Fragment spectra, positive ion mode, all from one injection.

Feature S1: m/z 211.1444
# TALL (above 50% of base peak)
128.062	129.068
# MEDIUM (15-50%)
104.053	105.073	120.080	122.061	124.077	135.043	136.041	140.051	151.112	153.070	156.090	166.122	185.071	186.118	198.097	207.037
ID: Composition C11H19N2O2+; not identified further. A better scan would help confirm this. Some main peaks are unassigned, so the spectrum may be mixed. Observed at 2.8 min. Energy setting: 15.

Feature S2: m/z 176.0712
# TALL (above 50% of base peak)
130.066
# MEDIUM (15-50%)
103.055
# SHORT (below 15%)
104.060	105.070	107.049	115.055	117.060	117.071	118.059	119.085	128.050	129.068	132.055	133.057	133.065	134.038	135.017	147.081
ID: C10H10NO2+; most likely C10H9NO2 as [M+H]+. No structure assigned. Observed at 2.8 min. Energy setting: 15.
Peak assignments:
- 133.065 = C9H9O+ loss of HNCO
- 130.066 = C9H8N+ loss of CH2O2
- 128.050 = C9H6N+ loss of CH4O2
- 117.071 = C9H9+ loss of CHNO2
- 115.055 = C9H7+ loss of CH3NO2
- 107.049 = C7H7O+ loss of C3H3NO
- 105.070 = C8H9+ loss of C2HNO2
- 103.055 = C8H7+ loss of C2H3NO2
Structure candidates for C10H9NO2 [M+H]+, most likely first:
- Indole-3-acetic acid, O=C(O)Cc1c[nH]c2ccccc12: 7%
- 1H-isoquinoline-8a-carboxylic acid, O=C(O)C12C=CC=CC1=CC=NC2: 3%
- not listed: 90%

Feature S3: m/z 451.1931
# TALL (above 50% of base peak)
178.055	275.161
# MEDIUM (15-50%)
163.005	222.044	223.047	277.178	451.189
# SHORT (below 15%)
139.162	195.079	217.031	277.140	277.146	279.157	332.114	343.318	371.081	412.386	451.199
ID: Tentative composition C21H32NaO9+. Observed at 2.8 min. Energy setting: 15.
Peak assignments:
- 451.199 = C21H32NaO9+ (precursor)
- 451.189 = C21H32NaO9+ (precursor)
- 277.146 = C16H21O4+ loss of C5H11NaO5
- 277.140 = C14H22NaO4+ loss of C7H10O5
- 275.161 = C15H24NaO3+ loss of C6H8O6
- 217.031 = C6H10NaO7+
- 195.079 = C12H12NaO+

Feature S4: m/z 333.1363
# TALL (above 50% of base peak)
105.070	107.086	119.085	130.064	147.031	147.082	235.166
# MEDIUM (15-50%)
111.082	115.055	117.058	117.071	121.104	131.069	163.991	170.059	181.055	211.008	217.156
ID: Fragments with one fitting formula: 117.071 C9H9+, 115.055 C9H7+, 111.082 C7H11O+, 107.086 C8H11+, 105.070 C8H9+. Observed at 2.8 min. Energy setting: 15.

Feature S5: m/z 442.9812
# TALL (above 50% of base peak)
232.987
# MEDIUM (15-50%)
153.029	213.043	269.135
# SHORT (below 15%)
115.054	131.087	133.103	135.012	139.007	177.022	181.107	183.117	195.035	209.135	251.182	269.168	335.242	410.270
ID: Likely inorganic or metal-containing ion. A better scan would help confirm this. Observed at 2.8 min. Energy setting: 15.

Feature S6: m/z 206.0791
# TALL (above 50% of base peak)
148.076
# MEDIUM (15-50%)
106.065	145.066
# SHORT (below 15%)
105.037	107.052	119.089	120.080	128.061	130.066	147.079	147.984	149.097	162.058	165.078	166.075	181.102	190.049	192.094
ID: Losses from the precursor: C3H2O3 to 120.080. Fragments with one fitting formula: 106.065 C7H8N+. Observed at 2.8 min. Energy setting: 15.

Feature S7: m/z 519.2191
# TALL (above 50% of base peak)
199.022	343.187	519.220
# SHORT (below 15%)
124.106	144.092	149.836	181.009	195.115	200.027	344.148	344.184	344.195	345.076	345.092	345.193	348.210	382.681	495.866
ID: C25H36NaO10+; most likely C25H36O10 as [M+Na]+. No structure assigned. Observed at 2.8 min. Energy setting: 15.
Peak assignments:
- 519.220 = C25H36NaO10+ (precursor)
- 343.187 = C19H28NaO4+ loss of C6H8O6
- 199.022 = C6H8NaO6+
- 181.009 = C6H6NaO5+

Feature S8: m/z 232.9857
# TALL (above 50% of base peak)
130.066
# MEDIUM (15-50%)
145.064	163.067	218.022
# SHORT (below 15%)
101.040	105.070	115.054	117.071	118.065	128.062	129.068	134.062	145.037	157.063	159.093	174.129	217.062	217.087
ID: No confident match or formula. Observed at 2.9 min. Energy setting: 15.

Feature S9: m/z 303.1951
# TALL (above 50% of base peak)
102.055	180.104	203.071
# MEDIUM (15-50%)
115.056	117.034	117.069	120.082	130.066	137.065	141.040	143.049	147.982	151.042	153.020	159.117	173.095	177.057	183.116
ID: Fragments with one fitting formula: 159.117 C12H15+, 102.055 C4H8NO2+. Observed at 2.9 min. Energy setting: 15.

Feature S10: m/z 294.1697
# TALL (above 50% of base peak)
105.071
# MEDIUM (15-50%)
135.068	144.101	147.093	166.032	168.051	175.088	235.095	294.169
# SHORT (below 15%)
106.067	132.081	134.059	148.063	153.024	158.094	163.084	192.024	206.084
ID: Tentative composition C16H24NO4+. A better scan would help confirm this. Observed at 2.9 min. Energy setting: 15.
Peak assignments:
- 294.169 = C16H24NO4+ (precursor)
- 235.095 = C13H15O4+ loss of C3H9N
- 144.101 = C7H14NO2+ loss of C9H10O2
- 134.059 = C8H8NO+ loss of C8H16O3
- 132.081 = C9H10N+ loss of C7H14O4
- 106.067 = C7H8N+ loss of C9H16O4
- 105.071 = C8H9+ loss of C8H15NO4

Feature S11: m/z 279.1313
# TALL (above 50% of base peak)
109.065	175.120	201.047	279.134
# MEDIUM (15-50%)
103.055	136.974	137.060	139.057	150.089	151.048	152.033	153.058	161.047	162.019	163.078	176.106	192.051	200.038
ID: C12H20N2NaO4+; most likely C12H20N2O4 as [M+Na]+. No structure assigned. Class: Carboxylic acids and derivatives. A better scan would help confirm this. Observed at 3.0 min. Energy setting: 15.
Peak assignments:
- 279.134 = C12H20N2NaO4+ (precursor)
- 175.120 = C9H16N2Na+ loss of C3H4O4
- 152.033 = C5H7NNaO3+ loss of C7H13NO
- 151.048 = C5H8N2NaO2+ loss of C7H12O2
- 150.089 = C7H13NNaO+ loss of C5H7NO3
- 137.060 = C8H9O2+ loss of C4H11N2NaO2
- 109.065 = C7H9O+ loss of C5H11N2NaO3
- 103.055 = C8H7+ loss of C4H13N2NaO4
Structure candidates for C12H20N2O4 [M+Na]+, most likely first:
- C=CCCCCC(=O)NC(CCC(N)=O)C(=O)O (in silico): 12%
- N(2)-[(2E)-3-methylhex-2-enoyl]-glutamine, CCCC(C)=CC(=O)NC(CCC(N)=O)C(=O)O: 4%
- not listed: 84%

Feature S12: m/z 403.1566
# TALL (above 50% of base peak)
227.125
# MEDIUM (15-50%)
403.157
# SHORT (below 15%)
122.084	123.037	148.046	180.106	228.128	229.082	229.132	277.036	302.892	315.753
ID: Composition C16H28NaO10+; not identified further. A better scan would help confirm this. Observed at 3.0 min. Energy setting: 15.
Peak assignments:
- 403.157 = C16H28NaO10+ (precursor)
- 227.125 = C10H20NaO4+ loss of C6H8O6

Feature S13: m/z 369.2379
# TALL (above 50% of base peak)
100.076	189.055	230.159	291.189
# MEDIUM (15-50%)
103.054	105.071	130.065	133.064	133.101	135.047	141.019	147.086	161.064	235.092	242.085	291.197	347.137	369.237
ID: Tentative composition C19H33N2O5+. A better scan would help confirm this. Observed at 3.0 min. Energy setting: 15.

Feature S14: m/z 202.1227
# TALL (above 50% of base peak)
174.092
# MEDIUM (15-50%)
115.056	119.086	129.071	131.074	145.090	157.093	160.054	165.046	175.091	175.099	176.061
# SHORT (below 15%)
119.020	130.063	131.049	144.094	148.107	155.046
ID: Tentative composition C13H16NO+. Observed at 3.1 min. Energy setting: 15.
Peak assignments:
- 174.092 = C11H12NO+ loss of C2H4
- 131.049 = C9H7O+ loss of C4H9N
- 129.071 = C10H9+ loss of C3H7NO
- 119.086 = C9H11+ loss of C4H5NO
Structure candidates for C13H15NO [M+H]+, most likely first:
- 6-ethoxy-2,4-dimethylquinoline, CCOc1ccc2nc(C)cc(C)c2c1: 11%
- not listed: 89%

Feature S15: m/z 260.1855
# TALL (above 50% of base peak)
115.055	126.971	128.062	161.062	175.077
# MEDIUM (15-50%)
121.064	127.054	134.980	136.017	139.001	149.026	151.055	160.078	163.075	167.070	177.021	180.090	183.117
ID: Unassigned. Observed at 3.1 min. Energy setting: 15.

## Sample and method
MS platform: Waters SYNAPT G2-S
